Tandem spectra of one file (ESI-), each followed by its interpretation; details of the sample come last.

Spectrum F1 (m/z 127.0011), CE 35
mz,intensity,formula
59.0135,100,C2H3O2- loss of CHNaO2
54.2298,20,
53.7977,20,
109.2661,20,
73.3787,16,
Call: Ion formula C3H4NaO4-; adduct and structure open. Another ion of the same compound would help confirm this. (p = 0.97). RT 16.0 min.

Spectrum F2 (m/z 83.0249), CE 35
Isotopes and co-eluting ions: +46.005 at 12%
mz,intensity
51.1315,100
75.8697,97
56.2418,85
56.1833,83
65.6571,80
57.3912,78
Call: Tentative composition C3H3N2O-. This scan alone may not settle the call. Some main peaks are unassigned, so the spectrum may be mixed. RT 16.0 min.

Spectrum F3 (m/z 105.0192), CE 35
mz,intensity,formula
59.0135,100,C2H3O2- loss of CH2O2
Call: Ion formula C3H5O4-; adduct and structure open. This scan alone may not settle the call. (p = 0.98). RT 16.0 min.

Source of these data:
Source: Vibrio cholerae
Acquired on: Thermo Fusion Orbitrap
Sample: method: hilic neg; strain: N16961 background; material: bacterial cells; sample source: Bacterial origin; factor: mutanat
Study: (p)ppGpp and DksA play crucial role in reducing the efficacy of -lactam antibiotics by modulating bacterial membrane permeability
